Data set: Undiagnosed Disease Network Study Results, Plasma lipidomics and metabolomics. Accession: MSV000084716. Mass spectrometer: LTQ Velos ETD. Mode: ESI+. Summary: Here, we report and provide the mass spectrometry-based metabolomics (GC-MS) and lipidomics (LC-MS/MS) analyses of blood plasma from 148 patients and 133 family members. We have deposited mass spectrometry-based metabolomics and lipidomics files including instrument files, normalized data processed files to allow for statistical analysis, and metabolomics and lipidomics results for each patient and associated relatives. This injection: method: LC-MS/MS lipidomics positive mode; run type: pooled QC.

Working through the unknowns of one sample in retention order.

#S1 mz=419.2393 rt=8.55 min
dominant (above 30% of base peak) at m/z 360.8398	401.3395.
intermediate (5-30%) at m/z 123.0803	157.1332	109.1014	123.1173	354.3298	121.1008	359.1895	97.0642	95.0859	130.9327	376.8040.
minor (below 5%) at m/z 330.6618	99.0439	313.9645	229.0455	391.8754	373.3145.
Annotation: Best ion formula, uncertain: C22H36NaO6+. This scan alone may not settle the call.

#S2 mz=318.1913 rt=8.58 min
dominant (above 30% of base peak) at m/z 99.0439 [C5H7O2+]	97.0646 [C6H9O+]	157.0861 [C8H13O3+]	115.0753 [C6H11O2+].
intermediate (5-30%) at m/z 101.0597 [C5H9O2+]	113.0596 [C6H9O2+]	123.0802 [C8H11O+]	141.0914 [C8H13O2+]	109.0645 [C7H9O+]	111.0441 [C6H7O2+]	125.0597 [C7H9O2+]	95.0854 [C7H11+]	169.0851 [C9H13O3+]	111.0800 [C7H11O+].
minor (below 5%) at m/z 137.0960 [C9H13O+]	109.1006 [C8H13+]	145.0492 [C6H9O4+]	165.0914	139.0752	127.0760	203.0920	113.0956	99.0807	269.1026	147.0640	210.9495.
Annotation: Ion C15H28NO6+, likely [M+NH4]+ of C15H24O6; structure open.
Chance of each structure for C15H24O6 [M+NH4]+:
  CC=COC1C(C2COC(C)(C)O2)OC2OC(C)(C)OC21 (11%)
  none of these (89%)

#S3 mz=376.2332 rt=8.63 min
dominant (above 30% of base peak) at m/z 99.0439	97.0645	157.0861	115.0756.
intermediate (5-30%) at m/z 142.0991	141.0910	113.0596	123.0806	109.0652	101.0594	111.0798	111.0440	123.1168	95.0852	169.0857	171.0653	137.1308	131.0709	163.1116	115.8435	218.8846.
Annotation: Candidate ion formulas, none certain: C18H34NO7+ (score 0.79, explains 93%). Under C18H34NO7+: assigned ions: 171.0653 C8H11O4+, 169.0857 C9H13O3+, 163.1116 C11H15O+, 157.0861 C8H13O3+, 141.0910 C8H13O2+, 131.0709 C6H11O3+, 123.1168 C9H15+, 123.0806 C8H11O+, 115.0756 C6H11O2+, 113.0596 C6H9O2+, 111.0798 C7H11O+, 111.0440 C6H7O2+, 109.0652 C7H9O+, 101.0594 C5H9O2+, 99.0439 C5H7O2+, 97.0645 C6H9O+, 95.0852 C7H11+.

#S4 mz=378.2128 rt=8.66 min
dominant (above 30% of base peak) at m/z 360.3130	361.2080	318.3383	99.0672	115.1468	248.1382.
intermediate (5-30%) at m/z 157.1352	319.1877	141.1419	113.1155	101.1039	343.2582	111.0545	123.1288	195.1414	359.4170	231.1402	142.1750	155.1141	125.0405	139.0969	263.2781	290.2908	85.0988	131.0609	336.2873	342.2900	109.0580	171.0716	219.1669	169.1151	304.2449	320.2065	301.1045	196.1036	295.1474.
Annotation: Best ion formula, uncertain: C17H32NO8+. This scan alone may not settle the call.

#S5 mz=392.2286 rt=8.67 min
dominant (above 30% of base peak) at m/z 95.0853 [C7H11+]	109.1013 [C8H13+]	99.0439 [C5H7O2+]	113.0595 [C6H9O2+]	115.0756 [C6H11O2+]	97.0647 [C6H9O+]	149.0243 [C8H5O3+]	279.2328	123.1169 [C9H15+]	137.1319 [C10H17+]	123.0800 [C8H11O+]	97.1013 [C7H13+]	293.2474.
intermediate (5-30%) at m/z 125.0607 [C7H9O2+]	135.1163 [C10H15+]	374.3206	133.1009 [C10H13+]	111.0810 [C7H11O+]	265.2127	388.9845	171.8465	249.2620	195.1374 [C12H19O2+]	122.1282	282.3515	212.2455	359.8298.
Annotation: Best ion formula, uncertain: C18H34NO8+. This scan alone may not settle the call.

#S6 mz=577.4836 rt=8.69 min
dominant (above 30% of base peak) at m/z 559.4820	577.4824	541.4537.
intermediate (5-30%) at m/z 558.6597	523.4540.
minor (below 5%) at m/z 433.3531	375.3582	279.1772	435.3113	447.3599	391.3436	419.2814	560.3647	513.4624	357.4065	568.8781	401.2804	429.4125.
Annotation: Composition C36H65O5+; not identified further. This scan alone may not settle the call. Much of the strong signal is not assigned to this ion.

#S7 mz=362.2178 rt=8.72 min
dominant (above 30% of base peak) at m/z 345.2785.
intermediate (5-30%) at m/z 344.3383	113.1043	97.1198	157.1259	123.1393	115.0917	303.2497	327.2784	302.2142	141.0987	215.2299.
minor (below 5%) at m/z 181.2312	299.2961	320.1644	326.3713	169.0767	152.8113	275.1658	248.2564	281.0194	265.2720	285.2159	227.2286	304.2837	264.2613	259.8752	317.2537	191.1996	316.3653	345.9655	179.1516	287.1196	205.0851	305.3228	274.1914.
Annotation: Composition C17H32NO7+; not identified further. This scan alone may not settle the call.

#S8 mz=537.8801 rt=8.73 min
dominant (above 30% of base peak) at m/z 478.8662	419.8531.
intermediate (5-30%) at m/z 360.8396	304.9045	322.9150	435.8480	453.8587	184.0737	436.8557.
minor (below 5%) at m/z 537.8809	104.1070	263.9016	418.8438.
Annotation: Likely inorganic or metal-containing ion.

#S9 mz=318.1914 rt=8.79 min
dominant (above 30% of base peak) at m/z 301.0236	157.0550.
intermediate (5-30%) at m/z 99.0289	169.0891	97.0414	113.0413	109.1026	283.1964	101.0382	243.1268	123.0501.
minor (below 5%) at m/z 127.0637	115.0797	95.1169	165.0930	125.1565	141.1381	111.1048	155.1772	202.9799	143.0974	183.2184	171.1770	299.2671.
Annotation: Composition C15H28NO6+; not identified further. This scan alone may not settle the call. Much of the strong signal is not assigned to this ion.

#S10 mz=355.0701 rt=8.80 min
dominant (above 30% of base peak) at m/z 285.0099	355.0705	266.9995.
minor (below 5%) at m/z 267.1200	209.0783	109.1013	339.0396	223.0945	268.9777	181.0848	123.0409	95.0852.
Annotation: Likely siloxane background ion.

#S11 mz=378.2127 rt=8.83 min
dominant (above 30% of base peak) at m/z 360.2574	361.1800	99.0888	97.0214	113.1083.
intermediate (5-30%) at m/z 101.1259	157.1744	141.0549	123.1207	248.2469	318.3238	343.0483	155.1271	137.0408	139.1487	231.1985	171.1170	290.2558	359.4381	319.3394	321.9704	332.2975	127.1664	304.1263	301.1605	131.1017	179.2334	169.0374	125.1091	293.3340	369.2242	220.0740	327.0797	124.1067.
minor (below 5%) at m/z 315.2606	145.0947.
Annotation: Best ion formula, uncertain: C17H32NO8+. This scan alone may not settle the call.

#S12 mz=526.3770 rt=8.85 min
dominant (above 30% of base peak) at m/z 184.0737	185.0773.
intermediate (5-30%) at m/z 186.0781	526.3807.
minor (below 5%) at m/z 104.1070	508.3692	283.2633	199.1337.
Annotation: Composition C26H55NO7P+; not identified further. Likely class: Glycerophospholipids. The selected precursor is its M+2 isotope peak.

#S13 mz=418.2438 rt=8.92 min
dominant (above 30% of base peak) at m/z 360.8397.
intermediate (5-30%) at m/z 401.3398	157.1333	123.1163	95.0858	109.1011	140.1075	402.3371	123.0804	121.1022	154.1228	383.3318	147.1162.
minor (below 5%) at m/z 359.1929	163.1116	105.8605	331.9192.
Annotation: Low-mass fragments fit 154.1228 C9H16NO+, 147.1162 C11H15+, 140.1075 C8H14NO+, 123.1163 C9H15+, 109.1011 C8H13+, 95.0858 C7H11+.

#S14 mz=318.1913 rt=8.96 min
dominant (above 30% of base peak) at m/z 99.0439 [C5H7O2+]	97.0646 [C6H9O+]	157.0860 [C8H13O3+].
intermediate (5-30%) at m/z 115.0753 [C6H11O2+]	101.0597 [C5H9O2+]	113.0598 [C6H9O2+]	95.0853 [C7H11+]	123.0801 [C8H11O+]	141.0912 [C8H13O2+]	109.0643 [C7H9O+].
minor (below 5%) at m/z 111.0805 [C7H11O+]	169.0865 [C9H13O3+]	127.0759	111.0442	165.0915	318.1879 [C15H28NO6+ (precursor)]	125.0590	137.0959	203.0913	145.0496.
Annotation: Ion C15H28NO6+, likely [M+NH4]+ of C15H24O6; structure open.
Chance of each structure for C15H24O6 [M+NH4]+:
  CC=COC1C(C2COC(C)(C)O2)OC2OC(C)(C)OC21 (11%)
  none of these (89%)

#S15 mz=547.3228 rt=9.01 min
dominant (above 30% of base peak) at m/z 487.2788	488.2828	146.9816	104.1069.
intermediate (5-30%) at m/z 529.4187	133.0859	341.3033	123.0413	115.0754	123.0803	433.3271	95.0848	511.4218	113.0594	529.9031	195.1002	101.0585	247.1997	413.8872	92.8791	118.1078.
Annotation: Low-mass fragments fit 115.0754 C6H11O2+, 104.1069 C5H14NO+, 95.0848 C7H11+.

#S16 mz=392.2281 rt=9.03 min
dominant (above 30% of base peak) at m/z 95.0854 [C7H11+]	97.0648 [C6H9O+]	109.1008 [C8H13+]	99.0441 [C5H7O2+]	113.0600 [C6H9O2+]	123.1171 [C9H15+]	151.1479 [C11H19+]	123.0802 [C8H11O+]	279.2349	137.1329 [C10H17+]	149.0228 [C8H5O3+]	97.1012 [C7H13+]	115.0759 [C6H11O2+]	265.2157 [C17H29O2+]	249.2570	307.2628	164.1069 [C10H14NO+]	321.2794	137.0969 [C9H13O+]	111.0806 [C7H11O+]	374.3249	209.1553	231.1207	373.3491.
intermediate (5-30%) at m/z 125.0584	235.2447	335.3028	369.1249	239.0898	119.0952	292.7394.
Annotation: Best ion formula, uncertain: C18H34NO8+. This scan alone may not settle the call.
